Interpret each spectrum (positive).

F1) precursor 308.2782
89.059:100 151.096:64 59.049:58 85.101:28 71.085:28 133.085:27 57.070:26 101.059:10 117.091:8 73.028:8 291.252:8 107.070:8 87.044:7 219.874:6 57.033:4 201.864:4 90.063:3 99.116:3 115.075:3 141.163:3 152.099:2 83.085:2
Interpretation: [M+NH4]+ of C16H34O4; a weak lead is 2-[2-(2-decoxyethoxy)ethoxy]ethanol, CCCCCCCCCCOCCOCCOCCO or something close to it. Likely class: Organooxygen compounds. Confidence 0.51. RT = 2029 s.
Ranked candidates for C16H34O4 [M+NH4]+: 2-[2-(2-decoxyethoxy)ethoxy]ethanol, CCCCCCCCCCOCCOCCOCCO (14%); something else (86%)
Peaks: m/z 57.033 C3H5O+; m/z 57.070 C4H9+; m/z 59.049 C3H7O+; m/z 71.085 C5H11+; m/z 73.028 C3H5O2+; m/z 85.101 C6H13+; m/z 87.044 C4H7O2+; m/z 101.059 C5H9O2+; m/z 107.070 C4H11O3+; m/z 117.091 C6H13O2+ loss of C10H25NO2; m/z 151.096 C6H15O4+ loss of C10H23N; m/z 291.252 C16H35O4+ loss of NH3

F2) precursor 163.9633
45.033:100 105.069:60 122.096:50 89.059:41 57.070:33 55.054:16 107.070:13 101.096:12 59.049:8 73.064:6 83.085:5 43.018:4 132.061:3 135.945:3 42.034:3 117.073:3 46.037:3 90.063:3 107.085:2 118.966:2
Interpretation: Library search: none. No confident formula. RT = 2029 s

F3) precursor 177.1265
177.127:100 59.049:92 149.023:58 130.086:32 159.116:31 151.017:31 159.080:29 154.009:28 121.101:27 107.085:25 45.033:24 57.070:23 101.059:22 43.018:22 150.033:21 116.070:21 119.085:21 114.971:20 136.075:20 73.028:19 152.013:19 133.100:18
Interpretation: Ion C12H17O+, likely [M+H]+ of C12H16O; structure open. RT = 2030 s

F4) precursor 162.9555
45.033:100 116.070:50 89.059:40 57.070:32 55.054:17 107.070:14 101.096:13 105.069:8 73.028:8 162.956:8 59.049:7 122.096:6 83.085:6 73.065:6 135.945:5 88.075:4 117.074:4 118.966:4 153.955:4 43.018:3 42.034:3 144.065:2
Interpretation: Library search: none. No confident formula. RT = 2031 s

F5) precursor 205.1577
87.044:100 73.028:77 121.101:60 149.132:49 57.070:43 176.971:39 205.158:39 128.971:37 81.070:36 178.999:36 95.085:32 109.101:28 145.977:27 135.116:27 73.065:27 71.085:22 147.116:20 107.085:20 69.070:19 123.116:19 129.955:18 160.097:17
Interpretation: Composition C14H21O+; not identified further. RT = 2032 s

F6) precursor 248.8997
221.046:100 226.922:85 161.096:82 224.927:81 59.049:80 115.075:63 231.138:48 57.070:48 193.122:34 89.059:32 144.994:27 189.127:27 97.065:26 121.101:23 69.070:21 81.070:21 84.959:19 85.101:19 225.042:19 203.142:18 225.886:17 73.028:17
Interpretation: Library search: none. No confident formula. RT = 2032 s

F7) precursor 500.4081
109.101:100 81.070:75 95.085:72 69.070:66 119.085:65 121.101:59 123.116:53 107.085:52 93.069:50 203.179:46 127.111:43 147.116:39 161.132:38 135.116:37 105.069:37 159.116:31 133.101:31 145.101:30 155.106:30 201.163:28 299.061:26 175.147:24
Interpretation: Ion C32H54NO3+, likely [M+NH4]+ of C32H50O3; structure open. Confidence 0.81. RT = 2033 s.
Peaks: m/z 69.070 C5H9+; m/z 81.070 C6H9+; m/z 93.069 C7H9+; m/z 95.085 C7H11+; m/z 105.069 C8H9+; m/z 107.085 C8H11+; m/z 109.101 C8H13+; m/z 119.085 C9H11+; m/z 121.101 C9H13+; m/z 123.116 C9H15+; m/z 127.111 C8H15O+; m/z 133.101 C10H13+; m/z 135.116 C10H15+; m/z 145.101 C11H13+; m/z 147.116 C11H15+; m/z 155.106 C9H15O2+; m/z 159.116 C12H15+; m/z 161.132 C12H17+; m/z 175.147 C13H19+; m/z 201.163 C15H21+; m/z 203.179 C15H23+

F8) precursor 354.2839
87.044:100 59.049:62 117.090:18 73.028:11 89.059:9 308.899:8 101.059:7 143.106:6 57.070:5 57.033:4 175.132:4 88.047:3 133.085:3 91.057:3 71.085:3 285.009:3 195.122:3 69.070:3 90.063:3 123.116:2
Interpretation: Ion C17H40NO6+, likely [M+NH4]+ of C17H36O6; structure open. Likely class: Organooxygen compounds. Confidence 0.82. RT = 2034 s.
Ranked candidates for C17H36O6 [M+NH4]+: CCOCC(C)OCC(C)OCC(C)OCC(C)OCC(C)O (10%); CCOC(C)COC(C)COC(C)COC(C)COC(C)CO (4%); something else (86%)
Peaks: m/z 57.033 C3H5O+; m/z 57.070 C4H9+; m/z 59.049 C3H7O+; m/z 73.028 C3H5O2+; m/z 87.044 C4H7O2+; m/z 89.059 C4H9O2+; m/z 101.059 C5H9O2+; m/z 117.090 C6H13O2+; m/z 143.106 C8H15O2+

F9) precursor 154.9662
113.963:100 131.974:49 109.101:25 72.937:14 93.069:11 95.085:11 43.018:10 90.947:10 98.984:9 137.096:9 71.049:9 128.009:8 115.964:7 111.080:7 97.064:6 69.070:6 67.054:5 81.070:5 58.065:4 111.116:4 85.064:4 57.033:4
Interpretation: Likely iron adduct ion: FeC4H5NO2+. Confidence 0.97. RT = 2035 s

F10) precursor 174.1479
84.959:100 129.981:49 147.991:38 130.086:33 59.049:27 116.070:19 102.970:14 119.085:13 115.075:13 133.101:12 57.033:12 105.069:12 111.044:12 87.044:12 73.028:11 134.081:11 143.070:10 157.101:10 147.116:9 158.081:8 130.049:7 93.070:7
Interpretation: Ion formula probably C9H20NO2+. Some main peaks are unassigned, so the spectrum may be mixed. RT = 2035 s

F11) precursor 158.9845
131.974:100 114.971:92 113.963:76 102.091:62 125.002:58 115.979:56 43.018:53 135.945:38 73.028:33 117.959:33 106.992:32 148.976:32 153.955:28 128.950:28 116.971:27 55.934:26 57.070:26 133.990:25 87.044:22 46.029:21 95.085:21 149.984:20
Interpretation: Likely iron adduct ion: FeC3H7N2O2+. Confidence 0.97. RT = 2036 s

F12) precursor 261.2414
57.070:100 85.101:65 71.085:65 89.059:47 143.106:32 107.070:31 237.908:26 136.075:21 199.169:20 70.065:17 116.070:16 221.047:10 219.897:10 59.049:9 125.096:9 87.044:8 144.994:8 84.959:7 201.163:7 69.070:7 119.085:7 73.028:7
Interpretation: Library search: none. No confident formula. By mass alone: 107.070 C4H11O3+, 89.059 C4H9O2+, 85.101 C6H13+, 71.085 C5H11+, 59.049 C3H7O+, 57.070 C4H9+. Possible markers: 89.059 (polyethylene glycol unit). RT = 2039 s

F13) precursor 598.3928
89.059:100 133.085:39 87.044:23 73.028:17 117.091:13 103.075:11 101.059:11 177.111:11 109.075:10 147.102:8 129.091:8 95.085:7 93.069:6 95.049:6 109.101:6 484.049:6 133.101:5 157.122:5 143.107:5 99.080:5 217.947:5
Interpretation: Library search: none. Tentative formulas, best first: C32H56NO9+, score 0.74. Under C32H56NO9+: peaks explained: 157.122 C9H17O2+, 147.102 C7H15O3+, 143.107 C8H15O2+, 133.101 C10H13+, 129.091 C7H13O2+, 117.091 C6H13O2+, 109.101 C8H13+, 103.075 C5H11O2+, 101.059 C5H9O2+, 99.080 C6H11O+, 95.085 C7H11+, 95.049 C6H7O+, 93.069 C7H9+, 87.044 C4H7O2+, 73.028 C3H5O2+. RT = 2039 s

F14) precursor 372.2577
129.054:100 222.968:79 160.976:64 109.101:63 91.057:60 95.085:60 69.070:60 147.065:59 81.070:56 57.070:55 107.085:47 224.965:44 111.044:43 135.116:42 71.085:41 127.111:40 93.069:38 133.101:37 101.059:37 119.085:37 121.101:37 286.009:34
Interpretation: Ion formula probably C16H38NO8+. Another ion of the same compound would help confirm this. Confidence 0.75. RT = 2040 s.
Peaks: m/z 57.070 C4H9+; m/z 69.070 C5H9+; m/z 71.085 C5H11+; m/z 81.070 C6H9+; m/z 93.069 C7H9+; m/z 95.085 C7H11+; m/z 101.059 C5H9O2+; m/z 107.085 C8H11+; m/z 109.101 C8H13+; m/z 111.044 C6H7O2+; m/z 119.085 C9H11+; m/z 121.101 C9H13+; m/z 127.111 C8H15O+; m/z 129.054 C6H9O3+; m/z 133.101 C10H13+; m/z 135.116 C10H15+; m/z 147.065 C6H11O4+

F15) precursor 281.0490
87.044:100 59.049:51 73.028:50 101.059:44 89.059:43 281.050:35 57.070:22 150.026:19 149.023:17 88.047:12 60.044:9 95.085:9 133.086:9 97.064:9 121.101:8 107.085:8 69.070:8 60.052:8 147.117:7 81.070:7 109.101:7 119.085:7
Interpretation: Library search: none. No confident formula. By mass alone: 119.085 C9H11+, 107.085 C8H11+, 101.059 C5H9O2+, 97.064 C6H9O+, 95.085 C7H11+, 89.059 C4H9O2+, 87.044 C4H7O2+, 81.070 C6H9+, 73.028 C3H5O2+, 69.070 C5H9+, 60.044 C2H6NO+, 59.049 C3H7O+, 57.070 C4H9+. Possible markers: 89.059 (polyethylene glycol unit). RT = 2043 s

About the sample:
Organism or sample type: Archangium primigenium
Mass spectrometer: Orbitrap Fusion
Method: Orbitrap Fusion
Project: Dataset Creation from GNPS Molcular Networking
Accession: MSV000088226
